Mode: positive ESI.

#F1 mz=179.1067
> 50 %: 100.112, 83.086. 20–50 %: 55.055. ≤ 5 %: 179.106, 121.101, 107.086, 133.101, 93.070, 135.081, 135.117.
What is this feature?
Composition C11H15O2+; not identified further. Confidence 0.99. Observed at 2.6 min.
Peaks: 55.055: C4H7+ | 83.086: C6H11+ | 179.106: C11H15O2+ (precursor)

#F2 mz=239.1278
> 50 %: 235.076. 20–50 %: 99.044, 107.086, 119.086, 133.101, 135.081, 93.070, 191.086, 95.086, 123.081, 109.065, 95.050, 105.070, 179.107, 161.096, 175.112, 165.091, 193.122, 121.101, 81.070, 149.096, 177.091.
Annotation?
Composition C13H19O4+; not identified further. Confidence 1.00. Observed at 2.6 min.
Peaks: 81.070: C6H9+ | 93.070: C7H9+ | 95.050: C6H7O+ | 95.086: C7H11+ | 99.044: C5H7O2+ | 105.070: C8H9+ | 107.086: C8H11+ | 109.065: C7H9O+ | 119.086: C9H11+ | 161.096: C11H13O+ | 165.091: C10H13O2+ | 175.112: C12H15O+ | 177.091: C11H13O2+ | 179.107: C11H15O2+ | 193.122: C12H17O2+

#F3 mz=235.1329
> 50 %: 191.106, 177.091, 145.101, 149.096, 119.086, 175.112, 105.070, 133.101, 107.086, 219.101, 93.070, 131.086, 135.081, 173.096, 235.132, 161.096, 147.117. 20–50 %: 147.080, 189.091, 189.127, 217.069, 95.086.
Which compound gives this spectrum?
Ion C14H19O3+, likely [M+H]+ of C14H18O3; structure open. Confidence 0.85. Observed at 2.6 min.
Peaks: 93.070: C7H9+ | 95.086: C7H11+ | 105.070: C8H9+ | 107.086: C8H11+ | 119.086: C9H11+ | 147.117: C11H15+ | 161.096: C11H13O+ | 173.096: C12H13O+ | 175.112: C12H15O+ | 177.091: C11H13O2+ | 189.091: C12H13O2+ | 189.127: C13H17O+ | 191.106: C12H15O2+ | 219.101: C13H15O3+ | 235.132: C14H19O3+ (precursor)

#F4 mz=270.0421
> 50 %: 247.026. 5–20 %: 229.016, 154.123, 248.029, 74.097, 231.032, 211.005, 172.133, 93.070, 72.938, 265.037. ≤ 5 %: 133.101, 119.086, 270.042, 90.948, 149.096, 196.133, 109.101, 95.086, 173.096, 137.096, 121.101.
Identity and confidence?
Low-mass fragments fit 93.070 C7H9+. Formula: undetermined. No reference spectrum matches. Observed at 2.6 min.

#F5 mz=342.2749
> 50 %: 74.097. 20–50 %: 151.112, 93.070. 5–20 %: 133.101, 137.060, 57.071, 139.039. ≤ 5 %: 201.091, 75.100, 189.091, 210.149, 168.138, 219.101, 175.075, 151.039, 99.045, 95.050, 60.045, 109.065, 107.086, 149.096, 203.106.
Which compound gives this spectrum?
Tentative formulas, best first: C18H36N3O3+ 0.55. The first would be C18H35N3O3 as [M+H]+. Under C18H36N3O3+: peaks explained: 151.112 C10H15O+, 139.039 C7H7O3+, 137.060 C8H9O2+, 93.070 C7H9+, 74.097 C4H12N+, 57.071 C4H9+. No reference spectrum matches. Observed at 2.6 min.

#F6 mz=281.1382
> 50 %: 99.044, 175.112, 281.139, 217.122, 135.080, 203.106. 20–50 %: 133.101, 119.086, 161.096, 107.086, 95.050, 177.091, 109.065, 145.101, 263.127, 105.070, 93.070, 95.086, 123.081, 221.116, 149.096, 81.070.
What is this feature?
Ion C15H21O5+, likely [M+H]+ of C15H20O5; structure open. Confidence 0.90. Observed at 2.6 min.
Peaks: 81.070: C6H9+ | 93.070: C7H9+ | 95.050: C6H7O+ | 95.086: C7H11+ | 99.044: C5H7O2+ | 105.070: C8H9+ | 107.086: C8H11+ | 109.065: C7H9O+ | 119.086: C9H11+ | 161.096: C11H13O+ | 175.112: C12H15O+ | 177.091: C11H13O2+ | 203.106: C13H15O2+ | 217.122: C14H17O2+ | 281.139: C15H21O5+ (precursor)

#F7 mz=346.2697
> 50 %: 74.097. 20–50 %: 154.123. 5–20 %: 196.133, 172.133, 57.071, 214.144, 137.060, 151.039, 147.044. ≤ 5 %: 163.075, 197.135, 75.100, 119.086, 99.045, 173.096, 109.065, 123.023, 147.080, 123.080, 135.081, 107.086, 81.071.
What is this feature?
Low-mass fragments fit 172.133 C9H18NO2+, 154.123 C9H16NO+, 74.097 C4H12N+. Tentative formulas, best first: C17H36N3O4+ 0.47. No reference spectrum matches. Observed at 2.6 min.

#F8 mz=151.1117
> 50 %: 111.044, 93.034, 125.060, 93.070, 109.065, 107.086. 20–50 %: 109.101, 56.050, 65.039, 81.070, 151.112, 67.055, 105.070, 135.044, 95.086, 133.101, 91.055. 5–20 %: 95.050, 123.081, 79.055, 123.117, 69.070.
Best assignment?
Composition C10H15O+; not identified further. Confidence 1.00. Observed at 2.6 min.
Peaks: 65.039: C5H5+ | 67.055: C5H7+ | 69.070: C5H9+ | 79.055: C6H7+ | 81.070: C6H9+ | 91.055: C7H7+ | 93.034: C6H5O+ | 93.070: C7H9+ | 95.050: C6H7O+ | 95.086: C7H11+ | 105.070: C8H9+ | 107.086: C8H11+ | 109.065: C7H9O+ | 109.101: C8H13+ | 123.117: C9H15+ | 151.112: C10H15O+ (precursor)

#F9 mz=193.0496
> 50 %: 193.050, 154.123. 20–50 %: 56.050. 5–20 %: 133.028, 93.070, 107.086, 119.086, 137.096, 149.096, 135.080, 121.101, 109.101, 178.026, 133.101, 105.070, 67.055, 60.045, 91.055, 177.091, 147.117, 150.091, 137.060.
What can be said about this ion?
Ion formula probably C10H9O4+. Some main peaks are unassigned, so the spectrum may be mixed. Observed at 2.6 min.

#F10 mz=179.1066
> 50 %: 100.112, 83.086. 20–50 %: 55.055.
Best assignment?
Composition C11H15O2+; not identified further. Confidence 0.99. Observed at 2.7 min.
Peaks: 55.055: C4H7+ | 83.086: C6H11+

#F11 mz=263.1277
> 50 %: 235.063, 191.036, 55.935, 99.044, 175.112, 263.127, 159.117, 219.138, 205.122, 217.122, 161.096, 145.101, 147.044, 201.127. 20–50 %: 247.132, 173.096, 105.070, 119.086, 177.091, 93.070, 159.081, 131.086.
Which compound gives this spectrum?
Ion C15H19O4+, likely [M+H]+ of C15H18O4; structure open. Confidence 0.83. Observed at 2.7 min.
Peaks: 93.070: C7H9+ | 99.044: C5H7O2+ | 105.070: C8H9+ | 119.086: C9H11+ | 147.044: C9H7O2+ | 159.081: C11H11O+ | 161.096: C11H13O+ | 173.096: C12H13O+ | 175.112: C12H15O+ | 177.091: C11H13O2+ | 201.127: C14H17O+ | 205.122: C13H17O2+ | 217.122: C14H17O2+ | 219.138: C14H19O2+ | 263.127: C15H19O4+ (precursor)

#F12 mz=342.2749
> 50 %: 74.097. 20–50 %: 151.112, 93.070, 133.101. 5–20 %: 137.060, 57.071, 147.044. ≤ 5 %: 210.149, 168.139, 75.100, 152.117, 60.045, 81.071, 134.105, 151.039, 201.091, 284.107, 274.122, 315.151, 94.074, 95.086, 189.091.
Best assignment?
Tentative formulas, best first: C18H36N3O3+ 0.55. The first would be C18H35N3O3 as [M+H]+. Under C18H36N3O3+: fragment formulas: 210.149 C12H20NO2+, 168.139 C10H18NO+, 151.112 C10H15O+, 147.044 C9H7O2+, 137.060 C8H9O2+, 93.070 C7H9+, 74.097 C4H12N+, 57.071 C4H9+. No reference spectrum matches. Observed at 2.7 min.

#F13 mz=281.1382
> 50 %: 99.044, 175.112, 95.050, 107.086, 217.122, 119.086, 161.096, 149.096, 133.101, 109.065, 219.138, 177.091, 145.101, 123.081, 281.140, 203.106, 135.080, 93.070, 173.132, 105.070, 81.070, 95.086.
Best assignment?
Ion C15H21O5+, likely [M+H]+ of C15H20O5; structure open. Confidence 0.83. Observed at 2.7 min.
Peaks: 81.070: C6H9+ | 93.070: C7H9+ | 95.050: C6H7O+ | 95.086: C7H11+ | 99.044: C5H7O2+ | 105.070: C8H9+ | 107.086: C8H11+ | 109.065: C7H9O+ | 119.086: C9H11+ | 161.096: C11H13O+ | 173.132: C13H17+ | 175.112: C12H15O+ | 177.091: C11H13O2+ | 203.106: C13H15O2+ | 217.122: C14H17O2+ | 219.138: C14H19O2+ | 281.140: C15H21O5+ (precursor)
Structure candidates for C15H20O5 [M+H]+, most likely first: CC1=C2CCC(C)C3CCC4(C)OOC23C(OC1=O)O4 0.12 | something else 0.88

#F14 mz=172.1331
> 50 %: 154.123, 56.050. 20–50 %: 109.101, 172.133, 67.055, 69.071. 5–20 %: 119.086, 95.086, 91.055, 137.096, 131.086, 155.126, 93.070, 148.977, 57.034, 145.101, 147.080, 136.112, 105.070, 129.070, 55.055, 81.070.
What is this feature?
Ion C9H18NO2+, likely [M+H]+ of C9H17NO2; structure open. Confidence 0.74. Observed at 2.7 min.
Peaks: 55.055: C4H7+ | 56.050: C3H6N+ | 57.034: C3H5O+ | 67.055: C5H7+ | 69.071: C5H9+ | 81.070: C6H9+ | 91.055: C7H7+ | 93.070: C7H9+ | 95.086: C7H11+ | 105.070: C8H9+ | 109.101: C8H13+ | 119.086: C9H11+ | 136.112: C9H14N+ | 137.096: C9H13O+ | 154.123: C9H16NO+ | 172.133: C9H18NO2+ (precursor)

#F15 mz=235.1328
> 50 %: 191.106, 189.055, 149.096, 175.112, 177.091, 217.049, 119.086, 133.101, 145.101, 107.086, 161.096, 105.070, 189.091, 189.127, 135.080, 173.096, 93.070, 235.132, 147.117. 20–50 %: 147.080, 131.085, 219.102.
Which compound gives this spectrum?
Ion C14H19O3+, likely [M+H]+ of C14H18O3; structure open. Confidence 0.71. Observed at 2.7 min.
Peaks: 93.070: C7H9+ | 105.070: C8H9+ | 107.086: C8H11+ | 119.086: C9H11+ | 147.117: C11H15+ | 161.096: C11H13O+ | 173.096: C12H13O+ | 175.112: C12H15O+ | 177.091: C11H13O2+ | 189.091: C12H13O2+ | 189.127: C13H17O+ | 191.106: C12H15O2+ | 219.102: C13H15O3+ | 235.132: C14H19O3+ (precursor)

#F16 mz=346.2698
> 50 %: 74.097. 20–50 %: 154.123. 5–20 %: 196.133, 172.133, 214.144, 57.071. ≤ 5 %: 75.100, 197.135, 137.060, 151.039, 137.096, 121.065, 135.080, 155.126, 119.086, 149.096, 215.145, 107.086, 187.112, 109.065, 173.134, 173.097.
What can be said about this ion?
Low-mass fragments fit 172.133 C9H18NO2+, 154.123 C9H16NO+, 74.097 C4H12N+. Tentative formulas, best first: C17H36N3O4+ 0.43. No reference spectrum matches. Observed at 2.7 min.

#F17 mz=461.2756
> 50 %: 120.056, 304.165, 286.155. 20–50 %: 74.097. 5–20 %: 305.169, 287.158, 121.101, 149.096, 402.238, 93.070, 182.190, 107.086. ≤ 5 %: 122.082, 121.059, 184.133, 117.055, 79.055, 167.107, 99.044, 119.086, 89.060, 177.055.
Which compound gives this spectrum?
Low-mass fragments fit 120.056 C6H6N3+, 107.086 C8H11+, 93.070 C7H9+, 74.097 C4H12N+. Formula: undetermined. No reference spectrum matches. Observed at 2.8 min.

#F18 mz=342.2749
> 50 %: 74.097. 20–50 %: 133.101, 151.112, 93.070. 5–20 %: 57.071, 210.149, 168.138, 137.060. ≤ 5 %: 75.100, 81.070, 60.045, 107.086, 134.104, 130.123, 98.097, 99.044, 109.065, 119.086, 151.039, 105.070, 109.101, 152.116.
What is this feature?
Tentative formulas, best first: C18H36N3O3+ 0.60. The first would be C18H35N3O3 as [M+H]+. Under C18H36N3O3+: main product ions: 210.149 C12H20NO2+, 168.138 C10H18NO+, 151.112 C10H15O+, 137.060 C8H9O2+, 93.070 C7H9+, 74.097 C4H12N+, 57.071 C4H9+. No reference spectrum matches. Observed at 2.8 min.

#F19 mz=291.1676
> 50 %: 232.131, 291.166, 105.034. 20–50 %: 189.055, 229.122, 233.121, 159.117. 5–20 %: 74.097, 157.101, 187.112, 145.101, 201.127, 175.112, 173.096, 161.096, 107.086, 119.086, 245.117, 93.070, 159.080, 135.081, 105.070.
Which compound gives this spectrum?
Low-mass fragments fit 119.086 C9H11+, 107.086 C8H11+, 105.070 C8H9+, 93.070 C7H9+, 74.097 C4H12N+. Formula: undetermined. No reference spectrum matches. Observed at 2.8 min.

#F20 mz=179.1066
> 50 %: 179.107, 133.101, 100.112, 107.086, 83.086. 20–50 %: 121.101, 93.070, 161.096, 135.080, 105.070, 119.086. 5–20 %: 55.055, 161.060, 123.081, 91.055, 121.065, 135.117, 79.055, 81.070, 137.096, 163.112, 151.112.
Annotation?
Ion C11H15O2+, likely [M+H]+ of C11H14O2; structure open. Confidence 0.74. Observed at 2.8 min.
Peaks: 55.055: C4H7+ | 79.055: C6H7+ | 81.070: C6H9+ | 83.086: C6H11+ | 91.055: C7H7+ | 93.070: C7H9+ | 105.070: C8H9+ | 107.086: C8H11+ | 119.086: C9H11+ | 121.065: C8H9O+ | 135.117: C10H15+ | 137.096: C9H13O+ | 151.112: C10H15O+ | 161.096: C11H13O+ | 179.107: C11H15O2+ (precursor)
Structure candidates, most likely first: Loliolide, CC1(C)CC(O)CC2(C)OC(=O)C=C12 as [M+H-H2O]+ 0.19 | 4a,7-dimethyl-6,8a-dihydro-5H-chromen-2-one, CC1=CC2OC(=O)C=CC2(C)CC1 as [M+H]+ 0.04 | something else 0.77

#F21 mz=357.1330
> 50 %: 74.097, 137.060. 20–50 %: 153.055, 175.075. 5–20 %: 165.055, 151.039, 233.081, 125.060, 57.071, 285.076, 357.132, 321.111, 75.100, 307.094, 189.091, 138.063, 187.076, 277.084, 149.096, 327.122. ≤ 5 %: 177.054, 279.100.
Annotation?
Ion C20H21O6+, likely [M+H]+ of C20H20O6; structure open. Confidence 0.77. Observed at 2.8 min.
Peaks: 57.071: C4H9+ | 125.060: C7H9O2+ | 137.060: C8H9O2+ | 151.039: C8H7O3+ | 153.055: C8H9O3+ | 165.055: C9H9O3+ | 175.075: C11H11O2+ | 177.054: C10H9O3+ | 187.076: C12H11O2+ | 189.091: C12H13O2+ | 233.081: C13H13O4+ | 285.076: C16H13O5+ | 357.132: C20H21O6+ (precursor)
Structure candidates for C20H20O6 [M+H]+, most likely first: Conidendrin, COc1cc(C2c3cc(O)c(OC)cc3CC3C(=O)OCC32)ccc1O 0.09 | Pluviatilol, COc1cc(C2OCC3C(c4ccc5c(c4)OCO5)OCC23)ccc1O 0.07 | something else 0.84

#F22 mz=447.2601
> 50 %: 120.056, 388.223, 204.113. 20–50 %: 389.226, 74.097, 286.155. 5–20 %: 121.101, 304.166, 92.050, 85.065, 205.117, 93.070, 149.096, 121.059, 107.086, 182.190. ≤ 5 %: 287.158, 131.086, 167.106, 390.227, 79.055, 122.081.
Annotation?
Low-mass fragments fit 120.056 C6H6N3+, 107.086 C8H11+, 93.070 C7H9+, 92.050 C6H6N+, 85.065 C5H9O+, 74.097 C4H12N+. Formula: undetermined. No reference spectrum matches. Observed at 2.8 min.

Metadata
Source given for the study: environmental samples
Mass spectrometer: Q Exactive HF
Preparation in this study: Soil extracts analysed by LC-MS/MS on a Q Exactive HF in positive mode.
Material: forest soil
Setting: forest
Method: positive mode LC-MS/MS, Q Exactive HF
Title: Tuebingen Forest Soil Meta-Metabolome
Keywords: Soil, Meta-Metabolome
